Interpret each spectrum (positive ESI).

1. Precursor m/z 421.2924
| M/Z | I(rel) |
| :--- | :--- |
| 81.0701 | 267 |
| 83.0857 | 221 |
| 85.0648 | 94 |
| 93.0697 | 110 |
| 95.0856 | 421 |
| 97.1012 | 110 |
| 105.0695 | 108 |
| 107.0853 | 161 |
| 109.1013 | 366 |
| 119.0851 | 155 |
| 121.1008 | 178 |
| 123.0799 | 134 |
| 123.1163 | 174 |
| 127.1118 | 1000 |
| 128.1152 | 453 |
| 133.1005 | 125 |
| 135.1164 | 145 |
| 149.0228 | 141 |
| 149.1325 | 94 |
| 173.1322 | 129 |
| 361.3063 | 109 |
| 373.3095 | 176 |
Tentative composition C23H42NaO5+. Another ion of the same compound would help confirm this. Confidence 0.61. tR 11.1 min.
Assigned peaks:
- m/z 81.0701 C6H9+
- m/z 83.0857 C6H11+
- m/z 85.0648 C5H9O+
- m/z 93.0697 C7H9+
- m/z 95.0856 C7H11+
- m/z 97.1012 C7H13+
- m/z 105.0695 C8H9+
- m/z 107.0853 C8H11+
- m/z 109.1013 C8H13+
- m/z 119.0851 C9H11+
- m/z 121.1008 C9H13+
- m/z 123.0799 C8H11O+
- m/z 123.1163 C9H15+
- m/z 127.1118 C8H15O+
- m/z 133.1005 C10H13+
- m/z 135.1164 C10H15+
- m/z 149.1325 C11H17+
- m/z 173.1322 C13H17+

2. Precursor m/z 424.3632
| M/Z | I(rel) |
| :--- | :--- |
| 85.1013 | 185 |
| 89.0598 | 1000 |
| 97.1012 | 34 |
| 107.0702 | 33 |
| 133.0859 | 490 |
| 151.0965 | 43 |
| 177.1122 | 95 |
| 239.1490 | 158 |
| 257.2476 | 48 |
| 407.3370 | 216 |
Likely Laureth-5, CCCCCCCCCCCCOCCOCCOCCOCCOCCO or a close isomer (C22H46O6, [M+NH4]+). Class: Organooxygen compounds. Confidence 0.82. tR 10.9 min.
Assigned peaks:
- m/z 85.1013 C6H13+
- m/z 151.0965 C6H15O4+
- m/z 239.1490 C10H23O6+ (C12H27N lost)
- m/z 407.3370 C22H47O6+ (NH3 lost)
Ranked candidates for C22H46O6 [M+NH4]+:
- Laureth-5, CCCCCCCCCCCCOCCOCCOCCOCCOCCO (0.82)
- not listed (0.18)

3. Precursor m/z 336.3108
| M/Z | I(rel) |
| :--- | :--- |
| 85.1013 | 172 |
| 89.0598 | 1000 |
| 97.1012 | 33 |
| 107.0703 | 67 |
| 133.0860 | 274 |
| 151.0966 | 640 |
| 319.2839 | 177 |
Likely Triethylene Glycol Monododecyl Ether, CCCCCCCCCCCCOCCOCCOCCO or a close isomer (C18H38O4, [M+NH4]+). Confidence 0.72. tR 10.9 min.
Assigned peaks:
- m/z 85.1013 C6H13+
- m/z 107.0703 C4H11O3+
- m/z 151.0966 C6H15O4+ (C12H27N lost)
- m/z 319.2839 C18H39O4+ (NH3 lost)
Ranked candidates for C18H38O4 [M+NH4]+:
- Triethylene Glycol Monododecyl Ether, CCCCCCCCCCCCOCCOCCOCCO (0.72)
- 2-[2-[2-(10-methylundecoxy)ethoxy]ethoxy]ethanol, CC(C)CCCCCCCCCOCCOCCOCCO (0.06)
- 2-[2-[2-(3-methylundecoxy)ethoxy]ethoxy]ethanol, CCCCCCCCC(C)CCOCCOCCOCCO (0.05)
- 2-[2-[2-(9-methylundecoxy)ethoxy]ethoxy]ethanol, CCC(C)CCCCCCCCOCCOCCOCCO (0.04)
- 2-[2-[2-(5-methylundecoxy)ethoxy]ethoxy]ethanol, CCCCCCC(C)CCCCOCCOCCOCCO (0.03)
- not listed (0.10)

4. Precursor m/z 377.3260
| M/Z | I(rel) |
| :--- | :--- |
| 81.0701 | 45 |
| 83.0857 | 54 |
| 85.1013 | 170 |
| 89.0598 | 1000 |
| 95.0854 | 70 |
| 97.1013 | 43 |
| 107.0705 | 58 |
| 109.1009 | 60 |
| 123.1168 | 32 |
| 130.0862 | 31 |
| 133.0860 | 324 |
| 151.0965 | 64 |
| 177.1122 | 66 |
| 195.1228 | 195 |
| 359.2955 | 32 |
Tentatively 2-[2-[2-(2-tridecoxyethoxy)ethoxy]ethoxy]ethanol, CCCCCCCCCCCCCOCCOCCOCCOCCO or a related isomer (C21H44O5, [M+H]+). Class: Organooxygen compounds. Confidence 0.61. tR 11.2 min.
Assigned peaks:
- m/z 81.0701 C6H9+
- m/z 83.0857 C6H11+
- m/z 85.1013 C6H13+
- m/z 95.0854 C7H11+
- m/z 97.1013 C7H13+
- m/z 107.0705 C4H11O3+
- m/z 109.1009 C8H13+
- m/z 151.0965 C6H15O4+
- m/z 195.1228 C8H19O5+ (C13H26 lost)
Ranked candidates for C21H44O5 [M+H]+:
- 2-[2-[2-(2-tridecoxyethoxy)ethoxy]ethoxy]ethanol, CCCCCCCCCCCCCOCCOCCOCCOCCO (0.61)
- not listed (0.39)

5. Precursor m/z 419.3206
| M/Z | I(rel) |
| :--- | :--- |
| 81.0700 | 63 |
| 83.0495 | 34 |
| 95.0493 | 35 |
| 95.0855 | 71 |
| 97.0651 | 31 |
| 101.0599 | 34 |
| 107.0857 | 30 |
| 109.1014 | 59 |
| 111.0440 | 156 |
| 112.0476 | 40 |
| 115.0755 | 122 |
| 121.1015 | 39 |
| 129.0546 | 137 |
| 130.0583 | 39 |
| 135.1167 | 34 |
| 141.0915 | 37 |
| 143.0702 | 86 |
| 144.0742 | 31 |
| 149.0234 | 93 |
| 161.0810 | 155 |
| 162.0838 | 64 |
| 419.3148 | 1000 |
Low-mass fragments fit 161.0810 C7H13O4+, 143.0702 C7H11O3+, 141.0915 C8H13O2+, 135.1167 C10H15+, 129.0546 C6H9O3+, 121.1015 C9H13+, 115.0755 C6H11O2+, 111.0440 C6H7O2+, 109.1014 C8H13+, 107.0857 C8H11+, 101.0599 C5H9O2+, 97.0651 C6H9O+, 95.0855 C7H11+, 95.0493 C6H7O+, 83.0495 C5H7O+, 81.0700 C6H9+. No formula scored well. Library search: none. tR 11.1 min.

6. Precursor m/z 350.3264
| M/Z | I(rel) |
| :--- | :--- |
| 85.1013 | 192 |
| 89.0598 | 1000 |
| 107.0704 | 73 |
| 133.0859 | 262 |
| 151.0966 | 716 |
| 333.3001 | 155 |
Tentatively 2-[2-(2-tridecoxyethoxy)ethoxy]ethanol, CCCCCCCCCCCCCOCCOCCOCCO or a related isomer (C19H40O4, [M+NH4]+). Confidence 0.56. tR 11.2 min.
Assigned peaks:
- m/z 85.1013 C6H13+
- m/z 107.0704 C4H11O3+
- m/z 151.0966 C6H15O4+ (C13H29N lost)
- m/z 333.3001 C19H41O4+ (NH3 lost)
Ranked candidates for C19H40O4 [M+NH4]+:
- 2-[2-(2-tridecoxyethoxy)ethoxy]ethanol, CCCCCCCCCCCCCOCCOCCOCCO (0.56)
- 2-[2-[2-(11-methyldodecoxy)ethoxy]ethoxy]ethanol, CC(C)CCCCCCCCCCOCCOCCOCCO (0.07)
- not listed (0.37)

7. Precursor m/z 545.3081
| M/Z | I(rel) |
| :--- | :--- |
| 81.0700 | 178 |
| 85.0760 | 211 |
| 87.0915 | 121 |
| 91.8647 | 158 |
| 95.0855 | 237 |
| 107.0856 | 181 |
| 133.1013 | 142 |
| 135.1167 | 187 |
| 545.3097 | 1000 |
Ion C29H46NaO8+, likely [M+Na]+ of C29H46O8; structure open. Another ion of the same compound would help confirm this. Confidence 0.83. tR 11.1 min.
Assigned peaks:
- m/z 81.0700 C6H9+
- m/z 95.0855 C7H11+
- m/z 107.0856 C8H11+
- m/z 133.1013 C10H13+
- m/z 135.1167 C10H15+
- m/z 545.3097 C29H46NaO8+ (precursor)

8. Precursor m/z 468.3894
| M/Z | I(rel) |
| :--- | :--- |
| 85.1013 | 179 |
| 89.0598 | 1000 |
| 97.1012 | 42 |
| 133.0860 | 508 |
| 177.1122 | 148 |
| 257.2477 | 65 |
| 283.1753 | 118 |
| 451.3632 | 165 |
Ion C24H54NO7+, likely [M+NH4]+ of C24H50O7; structure open. Class: Organooxygen compounds. Confidence 0.82. tR 10.9 min.
Assigned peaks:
- m/z 85.1013 C6H13+
- m/z 97.1012 C7H13+
- m/z 257.2477 C16H33O2+
- m/z 283.1753 C12H27O7+ (C12H27N lost)
- m/z 451.3632 C24H51O7+ (NH3 lost)
Ranked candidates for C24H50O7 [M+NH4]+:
- Hexaethylene glycol monododecyl ether, CCCCCCCCCCCCOCCOCCOCCOCCOCCOCCO (0.38)
- CCCCCCCCCCC(C)OCCOCCOCCOCCOCCOCCO (in silico) (0.05)
- not listed (0.57)

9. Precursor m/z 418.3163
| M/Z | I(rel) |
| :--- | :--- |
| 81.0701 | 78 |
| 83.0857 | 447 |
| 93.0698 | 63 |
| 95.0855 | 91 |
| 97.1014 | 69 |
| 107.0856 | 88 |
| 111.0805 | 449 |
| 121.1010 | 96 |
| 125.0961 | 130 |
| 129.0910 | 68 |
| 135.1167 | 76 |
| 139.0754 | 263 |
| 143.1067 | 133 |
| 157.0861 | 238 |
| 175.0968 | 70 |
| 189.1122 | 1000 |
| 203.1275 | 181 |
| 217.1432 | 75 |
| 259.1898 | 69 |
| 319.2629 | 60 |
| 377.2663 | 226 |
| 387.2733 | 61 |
Ion C22H44NO6+, likely [M+NH4]+ of C22H40O6; structure open. Confidence 0.86. tR 11.0 min.
Assigned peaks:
- m/z 81.0701 C6H9+
- m/z 83.0857 C6H11+
- m/z 93.0698 C7H9+
- m/z 95.0855 C7H11+
- m/z 97.1014 C7H13+
- m/z 107.0856 C8H11+
- m/z 111.0805 C7H11O+
- m/z 121.1010 C9H13+
- m/z 125.0961 C8H13O+
- m/z 129.0910 C7H13O2+
- m/z 135.1167 C10H15+
- m/z 139.0754 C8H11O2+
- m/z 143.1067 C8H15O2+
- m/z 157.0861 C8H13O3+
- m/z 175.0968 C8H15O4+
- m/z 189.1122 C9H17O4+
- m/z 203.1275 C10H19O4+
- m/z 217.1432 C11H21O4+
- m/z 259.1898 C14H27O4+ (C8H17NO2 lost)
- m/z 319.2629 C21H35O2+ (CH9NO4 lost)
- m/z 387.2733 C21H39O6+ (CH5N lost)

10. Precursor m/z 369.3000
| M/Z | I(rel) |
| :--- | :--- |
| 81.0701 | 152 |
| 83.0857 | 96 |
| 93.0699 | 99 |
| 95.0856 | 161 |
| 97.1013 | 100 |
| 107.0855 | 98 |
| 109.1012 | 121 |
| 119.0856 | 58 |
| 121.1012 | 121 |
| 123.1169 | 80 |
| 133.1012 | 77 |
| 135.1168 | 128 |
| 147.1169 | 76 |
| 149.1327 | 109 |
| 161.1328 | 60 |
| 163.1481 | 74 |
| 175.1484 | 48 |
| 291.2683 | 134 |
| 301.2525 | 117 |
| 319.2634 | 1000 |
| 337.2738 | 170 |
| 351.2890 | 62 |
Ion C22H41O4+, likely [M+H]+ of C22H40O4; structure open. Confidence 0.87. tR 11.1 min.
Assigned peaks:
- m/z 81.0701 C6H9+
- m/z 83.0857 C6H11+
- m/z 93.0699 C7H9+
- m/z 95.0856 C7H11+
- m/z 97.1013 C7H13+
- m/z 107.0855 C8H11+
- m/z 109.1012 C8H13+
- m/z 119.0856 C9H11+
- m/z 121.1012 C9H13+
- m/z 123.1169 C9H15+
- m/z 133.1012 C10H13+
- m/z 135.1168 C10H15+
- m/z 147.1169 C11H15+
- m/z 149.1327 C11H17+
- m/z 161.1328 C12H17+
- m/z 163.1481 C12H19+
- m/z 175.1484 C13H19+ (C9H22O4 lost)
- m/z 291.2683 C20H35O+ (C2H6O3 lost)
- m/z 301.2525 C21H33O+ (CH8O3 lost)
- m/z 319.2634 C21H35O2+ (CH6O2 lost)
- m/z 337.2738 C21H37O3+ (CH4O lost)
- m/z 351.2890 C22H39O3+ (H2O lost)

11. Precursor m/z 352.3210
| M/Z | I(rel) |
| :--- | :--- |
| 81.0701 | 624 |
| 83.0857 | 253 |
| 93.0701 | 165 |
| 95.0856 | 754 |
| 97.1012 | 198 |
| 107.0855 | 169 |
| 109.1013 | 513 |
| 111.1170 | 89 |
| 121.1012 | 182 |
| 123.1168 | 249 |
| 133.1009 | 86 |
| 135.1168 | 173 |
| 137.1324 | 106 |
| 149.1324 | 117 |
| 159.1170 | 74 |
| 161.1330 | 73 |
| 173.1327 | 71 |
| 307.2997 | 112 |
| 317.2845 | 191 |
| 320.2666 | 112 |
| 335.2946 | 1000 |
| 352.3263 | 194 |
Tentatively the lipid FA 22:3 (C22H38O2, [M+NH4]+). Confidence 0.55. tR 11.1 min.
Assigned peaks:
- m/z 81.0701 C6H9+
- m/z 83.0857 C6H11+
- m/z 93.0701 C7H9+
- m/z 95.0856 C7H11+
- m/z 97.1012 C7H13+
- m/z 107.0855 C8H11+
- m/z 109.1013 C8H13+
- m/z 111.1170 C8H15+
- m/z 121.1012 C9H13+
- m/z 123.1168 C9H15+
- m/z 133.1009 C10H13+
- m/z 135.1168 C10H15+
- m/z 137.1324 C10H17+
- m/z 149.1324 C11H17+
- m/z 159.1170 C12H15+ (C10H27NO2 lost)
- m/z 161.1330 C12H17+ (C10H25NO2 lost)
- m/z 173.1327 C13H17+ (C9H25NO2 lost)
- m/z 307.2997 C21H39O+ (CH3NO lost)
- m/z 317.2845 C22H37O+ (H2O + NH3 lost)
- m/z 335.2946 C22H39O2+ (NH3 lost)

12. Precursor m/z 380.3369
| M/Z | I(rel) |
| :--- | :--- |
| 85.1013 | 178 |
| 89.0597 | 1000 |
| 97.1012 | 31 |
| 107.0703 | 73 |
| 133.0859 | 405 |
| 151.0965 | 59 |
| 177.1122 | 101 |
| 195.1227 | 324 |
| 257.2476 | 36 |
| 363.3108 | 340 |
Likely 3,6,9,12-Tetraoxatetracosan-1-ol, CCCCCCCCCCCCOCCOCCOCCOCCO or a close isomer (C20H42O5, [M+NH4]+). Class: Organooxygen compounds. Confidence 0.83. tR 10.9 min.
Assigned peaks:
- m/z 85.1013 C6H13+
- m/z 107.0703 C4H11O3+
- m/z 151.0965 C6H15O4+
- m/z 195.1227 C8H19O5+ (C12H27N lost)
- m/z 363.3108 C20H43O5+ (NH3 lost)
Ranked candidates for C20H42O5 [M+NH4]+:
- 3,6,9,12-Tetraoxatetracosan-1-ol, CCCCCCCCCCCCOCCOCCOCCOCCO (0.83)
- 2-[2-[2-[2-(3-methylundecoxy)ethoxy]ethoxy]ethoxy]ethanol, CCCCCCCCC(C)CCOCCOCCOCCOCCO (0.06)
- not listed (0.11)

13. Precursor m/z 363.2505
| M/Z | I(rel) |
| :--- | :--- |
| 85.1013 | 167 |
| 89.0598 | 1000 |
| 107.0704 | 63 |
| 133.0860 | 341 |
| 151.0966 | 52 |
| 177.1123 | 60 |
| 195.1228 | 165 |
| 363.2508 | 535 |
Ion C20H36NaO4+, likely [M+Na]+ of C20H36O4; structure open. Confidence 0.75. tR 10.9 min.
Assigned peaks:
- m/z 85.1013 C6H13+
- m/z 107.0704 C4H11O3+
- m/z 151.0966 C6H15O4+
- m/z 363.2508 C20H36NaO4+ (precursor)
Ranked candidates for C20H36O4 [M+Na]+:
- 1,4-dioxacyclodocosane-5,22-dione, O=C1CCCCCCCCCCCCCCCCC(=O)OCCO1 (0.07)
- not listed (0.93)

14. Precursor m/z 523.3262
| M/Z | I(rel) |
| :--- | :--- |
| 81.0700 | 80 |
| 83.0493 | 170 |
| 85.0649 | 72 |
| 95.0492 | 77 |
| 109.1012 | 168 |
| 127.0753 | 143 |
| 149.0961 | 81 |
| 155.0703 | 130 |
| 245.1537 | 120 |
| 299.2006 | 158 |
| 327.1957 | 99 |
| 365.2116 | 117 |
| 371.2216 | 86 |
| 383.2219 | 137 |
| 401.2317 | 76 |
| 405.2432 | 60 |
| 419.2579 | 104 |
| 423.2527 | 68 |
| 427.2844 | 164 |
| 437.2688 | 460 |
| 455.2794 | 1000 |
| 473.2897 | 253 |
Ion C29H47O8+, likely [M+H]+ of C29H46O8; structure open. Confidence 0.89. tR 11.1 min.
Assigned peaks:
- m/z 81.0700 C6H9+
- m/z 83.0493 C5H7O+
- m/z 85.0649 C5H9O+
- m/z 95.0492 C6H7O+
- m/z 109.1012 C8H13+
- m/z 127.0753 C7H11O2+
- m/z 149.0961 C10H13O+
- m/z 155.0703 C8H11O3+
- m/z 245.1537 C16H21O2+
- m/z 299.2006 C20H27O2+
- m/z 405.2432 C27H33O3+ (C2H14O5 lost)
- m/z 419.2579 C28H35O3+ (CH12O5 lost)
- m/z 423.2527 C27H35O4+ (C2H12O4 lost)
- m/z 427.2844 C27H39O4+ (C2H8O4 lost)
- m/z 437.2688 C28H37O4+ (CH10O4 lost)
- m/z 455.2794 C28H39O5+ (CH8O3 lost)
- m/z 473.2897 C28H41O6+ (CH6O2 lost)

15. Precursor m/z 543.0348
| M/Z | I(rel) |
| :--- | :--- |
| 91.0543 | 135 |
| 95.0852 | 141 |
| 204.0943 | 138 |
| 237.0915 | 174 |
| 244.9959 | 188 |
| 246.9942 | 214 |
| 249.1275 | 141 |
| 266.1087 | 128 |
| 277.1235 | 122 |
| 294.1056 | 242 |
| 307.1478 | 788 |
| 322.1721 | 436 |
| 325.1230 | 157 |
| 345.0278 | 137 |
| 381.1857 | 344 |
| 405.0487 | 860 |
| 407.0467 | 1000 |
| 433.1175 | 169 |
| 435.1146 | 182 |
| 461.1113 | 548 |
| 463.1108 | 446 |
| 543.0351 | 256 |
Low-mass fragments fit 95.0852 C7H11+, 91.0543 C7H7+. No formula scored well. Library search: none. tR 11.0 min.

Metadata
Source given for the study: environmental samples
MS platform: Q Exactive
Material: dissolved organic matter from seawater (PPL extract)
Extract: solid phase extraction (PPL), methanol
Method: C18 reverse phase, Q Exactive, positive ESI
Study: Lab ETNP 2017 and 2018
Tags: DOM, marine metabolomes
